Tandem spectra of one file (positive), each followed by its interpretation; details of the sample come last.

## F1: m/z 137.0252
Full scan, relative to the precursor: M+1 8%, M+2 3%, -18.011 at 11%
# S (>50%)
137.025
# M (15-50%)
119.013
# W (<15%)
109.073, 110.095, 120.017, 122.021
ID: Mass differences fit H2O to 119.013. No confident formula. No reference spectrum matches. tR 826 s. Collision energy 8.5.

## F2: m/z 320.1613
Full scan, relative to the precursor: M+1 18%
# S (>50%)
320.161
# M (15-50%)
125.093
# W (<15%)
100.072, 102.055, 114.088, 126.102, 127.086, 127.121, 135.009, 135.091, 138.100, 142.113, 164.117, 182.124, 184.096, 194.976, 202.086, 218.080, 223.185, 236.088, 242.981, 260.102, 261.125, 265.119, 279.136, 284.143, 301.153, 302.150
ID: Mass differences fit H2O to 302.150. Candidate ion formulas, none certain: C13H26N3O4S+, score 0.54. Top candidate: [M+H]+ of C13H25N3O4S. Assuming C13H26N3O4S+: main product ions: 302.150 C13H24N3O3S+, 265.119 C10H21N2O4S+, 261.125 C11H21N2O3S+, 184.096 C9H14NO3+, 164.117 C9H14N3+, 138.100 C7H12N3+, 135.091 C8H11N2+, 135.009 C4H7O3S+, 127.086 C6H11N2O+, 126.102 C6H12N3+, 102.055 C4H8NO2+. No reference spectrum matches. tR 834 s. Collision energy 23.

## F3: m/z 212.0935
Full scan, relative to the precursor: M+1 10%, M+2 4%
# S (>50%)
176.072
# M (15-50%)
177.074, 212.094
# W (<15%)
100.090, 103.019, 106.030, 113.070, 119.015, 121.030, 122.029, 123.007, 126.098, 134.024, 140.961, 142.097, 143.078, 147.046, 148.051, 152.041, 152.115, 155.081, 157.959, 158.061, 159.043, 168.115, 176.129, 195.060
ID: Mass differences fit 2 H2O to 176.072. Candidate ion formulas, none certain: C7H18NO4S+, score 0.61. Assuming C7H18NO4S+: peaks explained: 176.072 C7H14NO2S+, 158.061 C7H12NOS+, 147.046 C6H11O2S+, 121.030 C4H9O2S+, 106.030 C3H8NOS+. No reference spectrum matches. tR 829 s. Collision energy 14.5.

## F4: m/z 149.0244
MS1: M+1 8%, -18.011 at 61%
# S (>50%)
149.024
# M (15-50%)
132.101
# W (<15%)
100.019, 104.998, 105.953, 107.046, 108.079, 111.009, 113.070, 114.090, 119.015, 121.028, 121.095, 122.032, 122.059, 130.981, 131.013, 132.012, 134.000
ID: Mass differences fit H2O to 131.013, CH2O to 119.015. No confident formula. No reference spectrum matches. tR 837 s. Collision energy 9.

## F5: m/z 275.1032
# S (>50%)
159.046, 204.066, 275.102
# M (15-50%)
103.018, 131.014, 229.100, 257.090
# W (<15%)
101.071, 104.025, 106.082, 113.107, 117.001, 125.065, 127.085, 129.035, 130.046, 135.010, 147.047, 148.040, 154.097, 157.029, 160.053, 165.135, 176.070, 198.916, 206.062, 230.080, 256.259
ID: Low-mass fragments fit 101.071 C4H9N2O+. No confident formula. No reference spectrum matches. tR 826 s. Collision energy 20.

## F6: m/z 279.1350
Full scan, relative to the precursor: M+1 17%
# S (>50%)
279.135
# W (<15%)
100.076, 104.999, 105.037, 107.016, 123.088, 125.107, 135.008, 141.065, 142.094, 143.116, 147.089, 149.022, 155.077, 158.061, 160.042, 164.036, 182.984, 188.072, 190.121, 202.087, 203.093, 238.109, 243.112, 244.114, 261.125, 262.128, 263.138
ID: Mass differences fit H2O to 261.125, C3H9NO2 to 188.072. Low-mass fragments fit 141.065 C6H9N2O2+, 125.107 C7H13N2+. No confident formula. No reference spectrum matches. tR 830 s. Collision energy 20.

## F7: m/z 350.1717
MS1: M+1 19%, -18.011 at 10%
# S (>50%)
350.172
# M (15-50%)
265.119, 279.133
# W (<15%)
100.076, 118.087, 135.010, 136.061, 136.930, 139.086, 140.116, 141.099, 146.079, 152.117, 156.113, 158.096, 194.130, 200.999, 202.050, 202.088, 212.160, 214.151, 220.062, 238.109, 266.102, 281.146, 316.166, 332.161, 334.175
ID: Mass differences fit H2O to 332.161. Low-mass fragments fit 158.096 C11H12N+, 152.117 C8H14N3+, 136.061 C5H6N5+. Possible markers: 136.061 (protonated adenine). No confident formula. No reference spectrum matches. tR 833 s. Collision energy 26.

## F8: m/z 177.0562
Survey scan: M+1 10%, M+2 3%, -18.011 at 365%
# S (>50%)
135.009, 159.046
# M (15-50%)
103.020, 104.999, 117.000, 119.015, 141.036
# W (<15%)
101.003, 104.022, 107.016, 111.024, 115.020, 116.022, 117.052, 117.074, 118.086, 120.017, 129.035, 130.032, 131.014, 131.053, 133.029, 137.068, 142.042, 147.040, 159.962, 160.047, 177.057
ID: Reads as aluminium adduct ion (AlC5H12NO4+). tR 830 s. Collision energy 11.7.

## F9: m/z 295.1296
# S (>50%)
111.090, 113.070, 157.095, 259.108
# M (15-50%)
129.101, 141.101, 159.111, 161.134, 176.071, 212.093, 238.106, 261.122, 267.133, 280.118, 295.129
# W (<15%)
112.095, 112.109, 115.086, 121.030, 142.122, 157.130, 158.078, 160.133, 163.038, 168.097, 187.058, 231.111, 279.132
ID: Mass differences fit 2 H2O to 259.108. Low-mass fragments fit 159.111 C7H15N2O2+, 142.122 C8H16NO+, 141.101 C7H13N2O+, 129.101 C6H13N2O+, 115.086 C5H11N2O+, 113.070 C5H9N2O+. No confident formula. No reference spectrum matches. tR 837 s. Collision energy 21.

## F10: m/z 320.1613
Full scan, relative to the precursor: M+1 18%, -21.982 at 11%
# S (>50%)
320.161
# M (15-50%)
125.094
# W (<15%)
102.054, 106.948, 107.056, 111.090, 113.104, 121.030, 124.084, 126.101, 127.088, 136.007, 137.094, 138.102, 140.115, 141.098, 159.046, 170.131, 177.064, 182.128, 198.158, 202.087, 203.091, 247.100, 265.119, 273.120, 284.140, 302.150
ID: Mass differences fit H2O to 302.150, 2 H2O to 284.140. Candidate ion formulas, none certain: C13H26N3O4S+, score 0.82. Top candidate: [M+H]+ of C13H25N3O4S. Assuming C13H26N3O4S+: assigned ions: 302.150 C13H24N3O3S+, 284.140 C13H22N3O2S+, 265.119 C10H21N2O4S+, 198.158 C10H20N3O+, 182.128 C9H16N3O+, 159.046 C7H11O2S+, 138.102 C7H12N3+, 137.094 C9H13O+, 126.101 C6H12N3+, 121.030 C4H9O2S+, 111.090 C6H11N2+, 102.054 C4H8NO2+. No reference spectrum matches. tR 823 s. Collision energy 23.

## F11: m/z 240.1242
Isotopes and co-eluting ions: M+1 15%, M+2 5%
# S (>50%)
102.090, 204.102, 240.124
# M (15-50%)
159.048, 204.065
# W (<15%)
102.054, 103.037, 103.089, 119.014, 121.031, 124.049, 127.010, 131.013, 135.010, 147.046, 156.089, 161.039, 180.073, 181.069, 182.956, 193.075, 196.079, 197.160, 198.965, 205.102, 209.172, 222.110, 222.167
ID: Mass differences fit 2 H2O to 204.102. Low-mass fragments fit 102.090 C5H12NO+. No confident formula. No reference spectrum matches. tR 827 s. Collision energy 17.

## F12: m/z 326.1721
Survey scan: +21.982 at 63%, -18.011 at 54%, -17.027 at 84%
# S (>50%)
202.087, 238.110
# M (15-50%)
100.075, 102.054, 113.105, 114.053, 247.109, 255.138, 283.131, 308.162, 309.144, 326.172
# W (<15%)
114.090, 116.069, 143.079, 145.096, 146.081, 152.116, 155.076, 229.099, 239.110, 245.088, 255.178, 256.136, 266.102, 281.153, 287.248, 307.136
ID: Mass differences fit H2O to 308.162. Low-mass fragments fit 145.096 C6H13N2O2+, 116.069 C5H10NO2+, 114.090 C6H12NO+, 102.054 C4H8NO2+, 100.075 C5H10NO+. No confident formula. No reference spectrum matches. tR 827 s. Collision energy 24.

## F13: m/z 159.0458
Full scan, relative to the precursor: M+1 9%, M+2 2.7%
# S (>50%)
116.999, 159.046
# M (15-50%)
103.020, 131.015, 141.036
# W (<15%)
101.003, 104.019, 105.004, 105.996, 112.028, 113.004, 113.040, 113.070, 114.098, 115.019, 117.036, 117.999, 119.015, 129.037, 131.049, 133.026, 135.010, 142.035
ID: Mass differences fit H2O to 141.036, C2H4 to 131.015, C2H2O to 117.036, C3H6 to 116.999. No confident formula. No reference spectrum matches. tR 833 s. Collision energy 10.

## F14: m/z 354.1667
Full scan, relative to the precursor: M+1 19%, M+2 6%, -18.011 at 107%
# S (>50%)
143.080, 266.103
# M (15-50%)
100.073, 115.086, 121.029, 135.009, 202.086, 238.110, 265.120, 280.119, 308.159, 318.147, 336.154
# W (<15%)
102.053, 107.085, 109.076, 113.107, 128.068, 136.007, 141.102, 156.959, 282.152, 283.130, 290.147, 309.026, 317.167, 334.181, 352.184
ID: Low-mass fragments fit 115.086 C5H11N2O+, 113.107 C6H13N2+, 107.085 C8H11+. No confident formula. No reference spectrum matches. tR 833 s. Collision energy 26.

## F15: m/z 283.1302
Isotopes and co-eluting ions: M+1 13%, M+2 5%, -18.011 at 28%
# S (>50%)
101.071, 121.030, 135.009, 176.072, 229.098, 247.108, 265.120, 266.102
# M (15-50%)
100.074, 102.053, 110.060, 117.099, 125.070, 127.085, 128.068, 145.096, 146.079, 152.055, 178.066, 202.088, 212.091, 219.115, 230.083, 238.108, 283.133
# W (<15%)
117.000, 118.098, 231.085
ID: Ion C10H23N2O5S+, likely [M+H]+ of C10H22N2O5S; structure open. tR 840 s. Collision energy 20.
Annotated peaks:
266.102 = C10H20NO5S+
265.120 = C10H21N2O4S+
247.108 = C10H19N2O3S+
238.108 = C9H20NO4S+
230.083 = C10H16NO3S+
229.098 = C10H17N2O2S+
219.115 = C9H19N2O2S+
202.088 = C9H16NO2S+
176.072 = C7H14NO2S+
152.055 = C4H10NO5+
146.079 = C6H12NO3+
145.096 = C6H13N2O2+
135.009 = C4H7O3S+
127.085 = C6H11N2O+
125.070 = C6H9N2O+
121.030 = C4H9O2S+
117.000 = C4H5O2S+
101.071 = C4H9N2O+

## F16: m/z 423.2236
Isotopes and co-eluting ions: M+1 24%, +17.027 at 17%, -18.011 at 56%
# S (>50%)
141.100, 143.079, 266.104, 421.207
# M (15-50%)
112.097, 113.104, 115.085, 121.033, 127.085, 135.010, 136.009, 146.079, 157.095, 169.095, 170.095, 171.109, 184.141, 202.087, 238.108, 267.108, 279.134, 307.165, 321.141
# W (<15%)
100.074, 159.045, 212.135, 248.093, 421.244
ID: Low-mass fragments fit 170.095 C12H12N+, 127.085 C6H11N2O+. No confident formula. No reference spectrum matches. tR 831 s. Collision energy 31.

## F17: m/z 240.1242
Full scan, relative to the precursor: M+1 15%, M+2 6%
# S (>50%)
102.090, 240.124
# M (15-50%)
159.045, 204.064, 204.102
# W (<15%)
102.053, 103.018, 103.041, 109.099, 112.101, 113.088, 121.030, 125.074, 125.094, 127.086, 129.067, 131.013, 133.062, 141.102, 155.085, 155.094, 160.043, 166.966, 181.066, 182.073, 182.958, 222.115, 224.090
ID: Mass differences fit 2 H2O to 204.102. Low-mass fragments fit 102.090 C5H12NO+. No confident formula. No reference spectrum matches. tR 838 s. Collision energy 17.

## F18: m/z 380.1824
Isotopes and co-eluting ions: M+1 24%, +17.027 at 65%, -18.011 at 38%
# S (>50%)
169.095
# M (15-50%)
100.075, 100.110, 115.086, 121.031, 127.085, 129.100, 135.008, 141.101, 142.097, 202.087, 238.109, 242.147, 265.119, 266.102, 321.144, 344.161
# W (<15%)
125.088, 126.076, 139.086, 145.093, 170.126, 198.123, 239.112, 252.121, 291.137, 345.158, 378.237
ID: Mass differences fit 2 H2O to 344.161. Low-mass fragments fit 141.101 C7H13N2O+, 127.085 C6H11N2O+, 115.086 C5H11N2O+, 100.075 C5H10NO+. No confident formula. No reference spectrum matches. tR 824 s. Collision energy 28.

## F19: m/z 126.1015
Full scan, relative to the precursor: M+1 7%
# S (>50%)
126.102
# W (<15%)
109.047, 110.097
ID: Best ion formula, uncertain: C6H12N3+. A better scan would help confirm this. tR 824 s. Collision energy 8.

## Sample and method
Sample origin: Homo sapiens
MS platform: Agilent 6550 QTOF
Method: HILIC positive mode
Material: follicular fluid
Sample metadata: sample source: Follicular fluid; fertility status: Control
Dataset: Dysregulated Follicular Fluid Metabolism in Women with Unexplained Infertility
